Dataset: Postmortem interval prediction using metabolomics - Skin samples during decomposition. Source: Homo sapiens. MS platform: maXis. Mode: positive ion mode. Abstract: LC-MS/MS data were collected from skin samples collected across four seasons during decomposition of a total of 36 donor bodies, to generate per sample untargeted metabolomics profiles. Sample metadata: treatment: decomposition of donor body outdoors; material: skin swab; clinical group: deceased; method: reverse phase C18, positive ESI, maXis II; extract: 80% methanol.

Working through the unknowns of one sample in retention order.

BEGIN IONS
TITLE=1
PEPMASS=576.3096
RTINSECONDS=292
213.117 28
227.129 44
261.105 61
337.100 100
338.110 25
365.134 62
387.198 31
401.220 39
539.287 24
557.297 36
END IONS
Ion formula probably C28H47O12+. The selected precursor is its M+1 isotope peak.

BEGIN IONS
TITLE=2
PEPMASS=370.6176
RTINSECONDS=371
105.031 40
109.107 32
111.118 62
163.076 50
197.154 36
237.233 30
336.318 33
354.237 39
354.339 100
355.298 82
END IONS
Small ions: 111.118 C8H15+.

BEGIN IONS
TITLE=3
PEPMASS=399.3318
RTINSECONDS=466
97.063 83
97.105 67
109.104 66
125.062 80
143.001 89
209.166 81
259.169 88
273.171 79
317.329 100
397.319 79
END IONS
Unknown.

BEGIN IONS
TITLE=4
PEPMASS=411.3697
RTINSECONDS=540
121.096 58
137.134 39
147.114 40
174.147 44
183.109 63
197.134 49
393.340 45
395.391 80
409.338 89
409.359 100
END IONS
Small ions: 137.134 C10H17+, 121.096 C4H13N2O2+.

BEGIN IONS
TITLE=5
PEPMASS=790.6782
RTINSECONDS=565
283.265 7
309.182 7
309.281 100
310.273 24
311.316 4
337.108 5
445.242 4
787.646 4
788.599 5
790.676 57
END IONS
Ion formula probably C45H92NO9+. A better scan would help confirm this. Confidence 0.70.
Peaks: 283.265 = C18H35O2+ | 309.182 = C21H25O2+ | 309.281 = C20H37O2+ | 310.273 = C19H36NO2+ | 790.676 = precursor
